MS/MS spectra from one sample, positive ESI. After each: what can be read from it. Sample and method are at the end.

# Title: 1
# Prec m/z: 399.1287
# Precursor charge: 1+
74.0971,"100" <C4H12N+>;
317.1037,"17";
159.0807,"16" <C11H11O+>;
189.0920,"15" <C12H13O2+>;
57.0708,"13" <C4H9+>;
201.0912,"13" <C13H13O2+ (loss of C4H7N4NaO4)>;
83.0495,"13" <C5H7O+>;
173.0964,"12" <C12H13O+>;
109.0650,"12" <C7H9O+>;
229.1230,"12" <C15H17O2+ (loss of C2H3N4NaO4)>;
199.1119,"12" <C14H15O+>;
289.1076,"12";
247.0969,"12";
185.0961,"12" <C13H13O+>;
335.1140,"12";
363.1079,"12";
231.1018,"11" <C14H15O3+ (loss of C3H5N4NaO3)>;
271.0968,"11"
Interpretation: [M+Na]+ of C17H20N4O6; best candidate, uncertain: Riboflavin, Cc1cc2nc3c(=O)[nH]c(=O)nc-3n(CC(O)C(O)C(O)CO)c2cc1C. Likely class: Pteridines and derivatives. This ion alone may not settle the call. (p = 0.53). tR 3.1 min.

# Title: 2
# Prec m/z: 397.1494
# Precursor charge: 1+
74.0970,"100";
187.0752,"20" <C12H11O2+>;
159.0805,"19" <C11H11O+>;
147.0804,"19" <C10H11O+>;
379.1465,"19";
201.0904,"19";
287.1277,"18";
227.1064,"18" <C15H15O2+ (loss of C4H10O7)>;
333.1345,"18" <C18H21O6+ (loss of CH2O2 + H2O)>;
259.0966,"17" <C15H15O4+ (loss of C4H10O5)>;
315.1219,"17";
119.0859,"17" <C9H11+>;
173.0960,"17" <C12H13O+>;
109.0651,"17" <C7H9O+>;
305.1012,"16";
287.0906,"16";
333.0973,"16" <C17H17O7+ (loss of C2H8O2)>;
83.0497,"16" <C5H7O+>
Interpretation: C19H25O9+; most likely C19H24O9 as [M+H]+. No structure assigned. (p = 0.79). tR 3.1 min.
Possible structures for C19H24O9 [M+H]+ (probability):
- 22% CC(=O)OCC12C(C=C(C)C(=O)C1O)OC1C(O)C(OC(C)=O)C2(C)C12CO2
- 7% CC1=CC2OC3C(OC(=O)CCC(=O)O)CC(C)(C34CO4)C2(CO)C(O)C1=O
- 7% Hirsutolide, CC(=O)OCC1=C2C(=CC3(C)CCC(O)(O3)C(C)(O)CC2OC(C)=O)OC1=O
- 5% CC(=O)OC1C(=O)C(C)=CC2OC3C(O)C(OC(C)=O)C(C)(C34CO4)C21CO
- 59% none of these

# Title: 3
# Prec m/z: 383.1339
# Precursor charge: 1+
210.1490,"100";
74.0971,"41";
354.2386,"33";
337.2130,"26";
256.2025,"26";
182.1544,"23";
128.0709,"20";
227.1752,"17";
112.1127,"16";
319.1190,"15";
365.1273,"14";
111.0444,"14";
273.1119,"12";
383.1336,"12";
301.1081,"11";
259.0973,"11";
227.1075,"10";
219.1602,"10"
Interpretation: C18H23O9+; most likely C18H22O9 as [M+H]+. No structure assigned. Much of the strong signal is not assigned to this ion. tR 3.1 min.

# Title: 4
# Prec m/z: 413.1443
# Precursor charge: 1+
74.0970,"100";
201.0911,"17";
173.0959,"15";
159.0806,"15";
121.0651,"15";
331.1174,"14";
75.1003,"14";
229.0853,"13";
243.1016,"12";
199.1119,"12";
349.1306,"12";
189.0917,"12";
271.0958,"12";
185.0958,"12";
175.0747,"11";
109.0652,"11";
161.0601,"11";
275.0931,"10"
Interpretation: Ion formula probably C19H25O10+. tR 3.2 min.

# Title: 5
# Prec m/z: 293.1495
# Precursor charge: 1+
293.1495,"100" <C15H21N2O4+ precursor>;
206.1174,"26" <C12H16NO2+ (loss of C3H5NO2)>;
247.1447,"17" <C14H19N2O2+ (loss of CH2O2)>;
275.1363,"16";
201.0910,"16" <C13H13O2+ (loss of C2H8N2O2)>;
159.1173,"15" <C12H15+ (loss of C3H6N2O4)>;
173.0962,"14" <C12H13O+ (loss of C3H8N2O3)>;
187.1117,"14" <C13H15O+ (loss of C2H6N2O3)>;
159.0805,"13" <C11H11O+ (loss of C4H10N2O3)>;
161.0962,"13" <C11H13O+ (loss of C4H8N2O3)>;
135.1168,"12" <C10H15+ (loss of C5H6N2O4)>;
248.1295,"11" <C14H18NO3+ (loss of CH3NO)>;
187.0751,"11" <C12H11O2+ (loss of C3H10N2O2)>;
145.1010,"11" <C11H13+ (loss of C4H8N2O4)>;
157.1015,"11" <C12H13+ (loss of C3H8N2O4)>;
263.1390,"11" <C14H19N2O3+ (loss of CH2O)>;
230.1181,"11" <C14H16NO2+ (loss of CH5NO2)>;
177.0911,"11" <C11H13O2+ (loss of C4H8N2O2)>
Interpretation: Ion formula probably C15H21N2O4+. (p = 0.85). tR 3.2 min.

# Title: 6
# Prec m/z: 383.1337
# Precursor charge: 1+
74.0971,"100";
319.1189,"46" <C17H19O6+ (loss of CH2O2 + H2O)>;
273.1122,"37" <C16H17O4+ (loss of C2H6O5)>;
217.0848,"33";
231.1019,"32" <C14H15O3+ (loss of C4H8O6)>;
301.1063,"31";
365.1250,"29" <C18H21O8+ (loss of H2O)>;
347.1145,"29" <C18H19O7+ (loss of 2 H2O)>;
213.0912,"25" <C14H13O2+ (loss of C4H10O7)>;
157.1015,"25" <C12H13+>;
149.0601,"23" <C9H9O2+>;
337.1320,"23";
159.0803,"23" <C11H11O+>;
163.0755,"23" <C10H11O2+>;
219.1549,"23";
203.1067,"22" <C13H15O2+ (loss of C5H8O7)>;
161.0962,"21" <C11H13O+>;
259.0972,"21" <C15H15O4+ (loss of C3H8O5)>
Interpretation: C18H23O9+; most likely C18H22O9 as [M+H]+. No structure assigned. (p = 0.93). tR 3.2 min.

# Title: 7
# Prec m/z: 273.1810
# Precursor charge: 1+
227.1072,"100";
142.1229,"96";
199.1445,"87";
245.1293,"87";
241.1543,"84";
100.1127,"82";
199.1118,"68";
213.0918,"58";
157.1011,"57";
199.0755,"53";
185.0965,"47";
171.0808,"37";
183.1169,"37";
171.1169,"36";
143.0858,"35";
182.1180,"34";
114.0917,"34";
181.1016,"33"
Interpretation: Ion formula probably C13H25N2O4+. tR 3.3 min.

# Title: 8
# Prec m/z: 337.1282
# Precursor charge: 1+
273.1121,"100" <C16H17O4+ (loss of CH2O2 + H2O)>;
319.1207,"90";
245.1166,"82";
291.1258,"76";
231.1006,"76";
203.1065,"72" <C13H15O2+ (loss of C4H6O5)>;
185.0965,"63" <C13H13O+ (loss of C4H8O6)>;
227.1069,"62" <C15H15O2+ (loss of C2H6O5)>;
173.0965,"60" <C12H13O+ (loss of C5H8O6)>;
189.0910,"60" <C12H13O2+ (loss of C5H8O5)>;
157.1011,"58" <C12H13+ (loss of C5H8O7)>;
159.0806,"56" <C11H11O+ (loss of C6H10O6)>;
145.1012,"55" <C11H13+ (loss of C6H8O7)>;
199.1111,"54";
187.1116,"53" <C13H15O+ (loss of C4H6O6)>;
175.0749,"52" <C11H11O2+ (loss of C6H10O5)>;
255.1012,"50";
131.0855,"49" <C10H11+>
Interpretation: Ion formula probably C17H21O7+. (p = 0.67). tR 3.4 min.

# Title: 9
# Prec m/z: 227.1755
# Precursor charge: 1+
100.1125,"100" <C6H14N+ (loss of C6H9NO2)>;
227.1756,"18" <C12H23N2O2+ precursor>;
209.1648,"16" <C12H21N2O+ (loss of H2O)>;
83.0861,"6" <C6H11+ (loss of C6H12N2O2)>;
55.0550,"5" <C4H7+ (loss of C8H16N2O2)>
Interpretation: [M+H]+ of C12H22N2O2; best candidate, uncertain: 1,8-diazacyclotetradecane-2,7-dione, O=C1CCCCC(=O)NCCCCCCN1. (p = 0.64). tR 3.4 min.
Possible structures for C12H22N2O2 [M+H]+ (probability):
- 64% 1,8-diazacyclotetradecane-2,7-dione, O=C1CCCCC(=O)NCCCCCCN1
- 36% none of these

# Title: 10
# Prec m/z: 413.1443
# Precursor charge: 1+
74.0971,"100";
303.1237,"16" <C17H19O5+ (loss of C2H6O5)>;
243.1022,"16" <C15H15O3+ (loss of C4H10O7)>;
109.0651,"15" <C7H9O+>;
189.0910,"13" <C12H13O2+>;
331.1174,"13";
377.1245,"13" <C19H21O8+ (loss of 2 H2O)>;
159.0810,"13" <C11H11O+>;
285.1135,"13" <C17H17O4+ (loss of C2H8O6)>;
175.0756,"11" <C11H11O2+>;
257.1167,"11";
57.0705,"11" <C4H9+>;
83.0497,"11" <C5H7O+>;
199.1119,"11" <C14H15O+>;
217.0865,"10" <C13H13O3+ (loss of C6H12O7)>;
217.1227,"10" <C14H17O2+ (loss of C5H8O8)>;
173.0960,"10" <C12H13O+>;
213.0917,"10" <C14H13O2+>
Interpretation: Ion formula probably C19H25O10+. (p = 0.82). tR 3.4 min.
Possible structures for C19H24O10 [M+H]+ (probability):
- 14% CC=CC(OC(C)=O)C(C=CC(=O)OCC1COC(=O)C1OC(C)=O)OC(C)=O
- 86% none of these

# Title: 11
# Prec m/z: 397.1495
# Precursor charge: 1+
74.0971,"100";
315.1227,"28" <C18H19O5+ (loss of CH6O4)>;
333.1359,"24";
227.1062,"22";
218.9602,"21";
245.1177,"20" <C15H17O3+ (loss of C4H8O6)>;
215.1068,"20" <C14H15O2+ (loss of C5H10O7)>;
379.1427,"20";
159.0808,"19" <C11H11O+>;
287.1276,"19";
231.1004,"19";
187.1121,"19" <C13H15O+>;
213.0910,"18" <C14H13O2+ (loss of C5H12O7)>;
361.1306,"17";
199.1123,"17" <C14H15O+ (loss of C5H10O8)>;
175.0753,"17" <C11H11O2+>;
173.0963,"17" <C12H13O+>;
135.0808,"17" <C9H11O+>
Interpretation: C19H25O9+; most likely C19H24O9 as [M+H]+. No structure assigned. (p = 0.90). tR 3.4 min.

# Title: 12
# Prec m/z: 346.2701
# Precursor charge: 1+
74.0971,"100" <C4H12N+>;
256.1548,"30";
224.1286,"25";
114.0919,"23" <C6H12NO+>;
96.0813,"19" <C6H10N+>;
129.0910,"13" <C7H13O2+>;
206.1172,"11";
228.1593,"10" <C12H22NO3+ (loss of C5H14N2O)>;
128.0708,"9" <C6H10NO2+>;
273.1804,"9";
57.0706,"8" <C4H9+>;
328.1564,"7";
69.0705,"7" <C5H9+>;
282.0531,"6";
146.1180,"5" <C7H16NO2+>;
300.1274,"5";
265.1068,"5";
293.0997,"5"
Interpretation: Ion formula probably C17H36N3O4+. A better scan would help confirm this. (p = 0.82). tR 3.4 min.

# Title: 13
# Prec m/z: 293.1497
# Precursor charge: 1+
293.1488,"100" <C15H21N2O4+ precursor>;
275.1374,"55";
173.0957,"42" <C12H13O+ (loss of C3H8N2O3)>;
159.0806,"39" <C11H11O+ (loss of C4H10N2O3)>;
201.0911,"38" <C13H13O2+ (loss of C2H8N2O2)>;
234.1120,"36";
145.1018,"36" <C11H13+ (loss of C4H8N2O4)>;
258.1126,"34" <C15H16NO3+ (loss of H2O + NH3)>;
229.1221,"33";
187.1124,"31" <C13H15O+ (loss of C2H6N2O3)>;
112.0759,"30" <C6H10NO+ (loss of C9H11NO3)>;
190.1229,"29" <C12H16NO+ (loss of C3H5NO3)>;
131.0856,"28" <C10H11+ (loss of C5H10N2O4)>;
276.1239,"27" <C15H18NO4+ (loss of NH3)>;
205.0844,"27";
124.0756,"27" <C7H10NO+ (loss of C8H11NO3)>;
161.0965,"27" <C11H13O+ (loss of C4H8N2O3)>;
159.1164,"27" <C12H15+ (loss of C3H6N2O4)>
Interpretation: C15H21N2O4+; most likely C15H20N2O4 as [M+H]+. No structure assigned. A better scan would help confirm this. (p = 0.71). tR 3.5 min.

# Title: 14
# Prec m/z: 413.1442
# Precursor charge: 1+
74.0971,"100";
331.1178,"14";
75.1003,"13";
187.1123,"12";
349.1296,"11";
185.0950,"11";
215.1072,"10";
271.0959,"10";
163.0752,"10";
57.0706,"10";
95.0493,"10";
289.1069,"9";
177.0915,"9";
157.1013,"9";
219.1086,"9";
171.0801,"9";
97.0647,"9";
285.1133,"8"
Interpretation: Ion formula probably C19H25O10+. Much of the strong signal is not assigned to this ion. tR 3.5 min.

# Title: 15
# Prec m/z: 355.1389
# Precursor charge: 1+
74.0971,"100";
203.1055,"34";
273.1114,"34";
89.0600,"29" <C4H9O2+>;
291.1240,"29" <C16H19O5+ (loss of CH2O2 + H2O)>;
159.0812,"29" <C11H11O+ (loss of C6H12O7)>;
189.0909,"27" <C12H13O2+ (loss of C5H10O6)>;
245.1171,"26" <C15H17O3+ (loss of C2H6O5)>;
231.1018,"25" <C14H15O3+ (loss of C3H8O5)>;
161.0959,"25" <C11H13O+ (loss of C6H10O7)>;
173.0958,"24" <C12H13O+ (loss of C5H10O7)>;
109.0650,"24" <C7H9O+>;
187.1116,"23" <C13H15O+ (loss of C4H8O7)>;
175.0756,"23" <C11H11O2+ (loss of C6H12O6)>;
163.0754,"22" <C10H11O2+ (loss of C7H12O6)>;
337.1304,"21";
217.0855,"21";
187.0755,"20" <C12H11O2+ (loss of C5H12O6)>
Interpretation: C17H23O8+; most likely C17H22O8 as [M+H]+. No structure assigned. (p = 0.95). tR 3.5 min.

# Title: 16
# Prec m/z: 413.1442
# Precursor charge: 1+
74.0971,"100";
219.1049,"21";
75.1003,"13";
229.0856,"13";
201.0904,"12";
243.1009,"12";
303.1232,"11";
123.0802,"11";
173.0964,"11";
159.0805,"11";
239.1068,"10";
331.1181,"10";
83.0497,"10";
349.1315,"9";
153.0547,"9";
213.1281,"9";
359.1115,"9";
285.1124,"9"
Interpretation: Ion formula probably C19H25O10+. Much of the strong signal is not assigned to this ion. tR 3.6 min.

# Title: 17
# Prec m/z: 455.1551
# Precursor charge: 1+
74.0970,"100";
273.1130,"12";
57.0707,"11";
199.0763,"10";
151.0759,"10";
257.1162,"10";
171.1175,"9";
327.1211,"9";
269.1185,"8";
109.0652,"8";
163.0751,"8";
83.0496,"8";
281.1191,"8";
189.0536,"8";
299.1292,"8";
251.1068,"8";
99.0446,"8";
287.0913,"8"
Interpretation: Ion formula probably C21H27O11+. This ion alone may not settle the call. Much of the strong signal is not assigned to this ion. tR 3.6 min.

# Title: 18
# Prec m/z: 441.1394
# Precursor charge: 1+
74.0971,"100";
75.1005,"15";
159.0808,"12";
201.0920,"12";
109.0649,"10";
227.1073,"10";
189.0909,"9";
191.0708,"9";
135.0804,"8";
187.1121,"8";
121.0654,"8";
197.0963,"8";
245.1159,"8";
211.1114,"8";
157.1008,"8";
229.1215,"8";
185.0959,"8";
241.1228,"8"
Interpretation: Fragments with one fitting formula: 135.0804 C9H11O+, 121.0654 C8H9O+, 109.0649 C7H9O+, 74.0971 C4H12N+. Formula: undetermined. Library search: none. tR 3.7 min.

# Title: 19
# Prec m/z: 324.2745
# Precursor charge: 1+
74.0971,"100";
59.0499,"17" <C3H7O+>;
57.0705,"9" <C4H9+>;
306.1343,"7";
117.0912,"7" <C6H13O2+>;
218.1256,"5";
260.1305,"4";
306.0984,"3"
Interpretation: Ion formula probably C16H38NO5+. (p = 0.57). tR 3.7 min.

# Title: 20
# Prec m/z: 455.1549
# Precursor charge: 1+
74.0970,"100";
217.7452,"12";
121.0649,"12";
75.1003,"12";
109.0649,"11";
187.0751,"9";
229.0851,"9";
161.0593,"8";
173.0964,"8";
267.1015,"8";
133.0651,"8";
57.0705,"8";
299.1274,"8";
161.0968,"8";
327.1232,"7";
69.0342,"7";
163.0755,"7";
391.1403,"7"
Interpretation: Ion formula probably C21H27O11+. Much of the strong signal is not assigned to this ion. tR 3.7 min.

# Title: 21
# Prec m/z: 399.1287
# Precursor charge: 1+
74.0971,"100";
217.1263,"42";
89.0603,"17" <C4H9O2+>;
75.1004,"15";
109.0651,"14" <C7H9O+>;
201.0914,"14" <C13H13O2+ (loss of C5H10O8)>;
229.0861,"13" <C14H13O3+ (loss of C4H10O7)>;
83.0497,"13" <C5H7O+>;
173.0960,"13" <C12H13O+>;
57.0706,"12" <C4H9+>;
289.1068,"12";
189.0909,"12" <C12H13O2+>;
213.0908,"12" <C14H13O2+ (loss of C4H10O8)>;
215.0699,"11";
157.1015,"11" <C12H13+>;
95.0496,"11" <C6H7O+>;
163.0761,"11" <C10H11O2+>;
69.0341,"11" <C4H5O+>
Interpretation: Ion formula probably C18H23O10+. A better scan would help confirm this. (p = 0.87). tR 3.7 min.

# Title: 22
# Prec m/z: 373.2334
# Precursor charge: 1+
114.0917,"100" <C6H12NO+>;
228.1593,"84" <C12H22NO3+ (loss of C6H11NO3)>;
74.0971,"49" <C4H12N+>;
211.1117,"12" <C15H15O+ (loss of C3H18N2O5)>;
281.1159,"11";
173.0968,"11" <C12H13O+>;
227.1062,"10";
327.1229,"10";
83.0498,"10" <C5H7O+>;
239.1064,"10";
171.0808,"9" <C12H11O+>;
159.0806,"9" <C11H11O+>;
281.1526,"9";
95.0499,"9" <C6H7O+>;
299.1271,"9";
327.1619,"8";
107.0860,"8" <C8H11+>;
237.1278,"8"
Interpretation: C18H33N2O6+; most likely C18H32N2O6 as [M+H]+. No structure assigned. (p = 0.85). tR 3.8 min.
Possible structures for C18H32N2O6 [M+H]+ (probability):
- 10% O=C(O)CCCCCNC(=O)CCCCC(=O)NCCCCCC(=O)O
- 90% none of these

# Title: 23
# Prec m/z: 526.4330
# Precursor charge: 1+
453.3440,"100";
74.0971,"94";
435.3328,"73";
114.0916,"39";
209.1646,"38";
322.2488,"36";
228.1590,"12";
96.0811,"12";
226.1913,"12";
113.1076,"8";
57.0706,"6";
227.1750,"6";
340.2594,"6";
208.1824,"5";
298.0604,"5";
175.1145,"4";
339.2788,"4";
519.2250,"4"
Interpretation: Fragments with one fitting formula: 114.0916 C6H12NO+, 113.1076 C6H13N2+, 96.0811 C6H10N+, 74.0971 C4H12N+. Formula: undetermined. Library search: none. tR 3.8 min.

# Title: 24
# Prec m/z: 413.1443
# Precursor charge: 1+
74.0971,"100";
87.0447,"43" <C4H7O2+>;
243.1014,"13" <C15H15O3+ (loss of C4H10O7)>;
83.0497,"13" <C5H7O+>;
173.0963,"11" <C12H13O+>;
75.1001,"11";
157.1016,"10" <C12H13+>;
215.1064,"10" <C14H15O2+ (loss of C5H10O8)>;
119.0861,"10" <C9H11+>;
145.1014,"10" <C11H13+>;
121.0649,"10" <C8H9O+>;
313.1061,"10";
89.0603,"10" <C4H9O2+>;
241.1223,"9" <C16H17O2+ (loss of C3H8O8)>;
135.0809,"9" <C9H11O+>;
257.1189,"9" <C16H17O3+ (loss of C3H8O7)>;
69.0341,"9" <C4H5O+>;
199.1115,"9" <C14H15O+>
Interpretation: Ion formula probably C19H25O10+. (p = 0.63). tR 3.8 min.

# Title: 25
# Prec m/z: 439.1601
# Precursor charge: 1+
74.0970,"100";
375.1451,"17" <C20H23O7+ (loss of CH2O2 + H2O)>;
255.1019,"17" <C16H15O3+ (loss of C5H12O7)>;
100.1125,"17";
329.1387,"15" <C19H21O5+ (loss of C2H6O5)>;
283.1337,"15" <C18H19O3+ (loss of C3H8O7)>;
173.0954,"14";
243.1022,"14" <C15H15O3+ (loss of C6H12O7)>;
75.1008,"14";
283.0983,"14";
227.1066,"14" <C15H15O2+>;
109.0654,"13" <C7H9O+>;
269.1173,"13" <C17H17O3+ (loss of C4H10O7)>;
119.0861,"13" <C9H11+>;
215.1074,"13" <C14H15O2+>;
161.0965,"13" <C11H13O+>;
315.1225,"13";
179.0701,"12" <C10H11O3+>
Interpretation: Ion formula probably C21H27O10+. (p = 0.82). tR 3.9 min.

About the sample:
Source given for the study: environmental samples
MS platform: Q Exactive HF
Preparation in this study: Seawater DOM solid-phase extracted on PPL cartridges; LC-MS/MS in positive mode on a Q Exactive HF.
Extract: PPL solid-phase extraction
Setting: incubation experiment E3
Method: LC-MS/MS positive mode, Q Exactive HF
Material: seawater dissolved organic matter
Title: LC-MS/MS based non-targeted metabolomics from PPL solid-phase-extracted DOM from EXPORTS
